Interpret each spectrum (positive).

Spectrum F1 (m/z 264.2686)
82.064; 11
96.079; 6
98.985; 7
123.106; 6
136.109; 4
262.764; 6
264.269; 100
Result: Ion formula probably C18H34N+. Possibly formed in the source. It comes off at 531 s.

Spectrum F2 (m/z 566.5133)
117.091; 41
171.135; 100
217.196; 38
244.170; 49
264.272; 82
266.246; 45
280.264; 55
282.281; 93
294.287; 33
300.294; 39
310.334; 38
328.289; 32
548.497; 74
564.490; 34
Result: Ion formula probably C35H68NO4+. It comes off at 535 s.

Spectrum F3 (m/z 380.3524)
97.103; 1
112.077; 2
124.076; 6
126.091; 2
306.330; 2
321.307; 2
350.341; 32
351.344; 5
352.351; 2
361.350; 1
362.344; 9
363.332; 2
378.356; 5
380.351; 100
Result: Ion formula probably C24H46NO2+. It comes off at 535 s.
Fragment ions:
380.351 = C24H46NO2+ (precursor)
350.341 = C23H44NO+ loss of CH2O
126.091 = C7H12NO+

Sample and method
Organism or sample type: Homo sapiens
MS platform: maXis
Study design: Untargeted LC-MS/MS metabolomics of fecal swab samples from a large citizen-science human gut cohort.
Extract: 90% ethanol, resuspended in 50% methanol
Material: feces
Clinical group: unhealthy (not otherwise specified)
Title: AmericanGut3K dataset
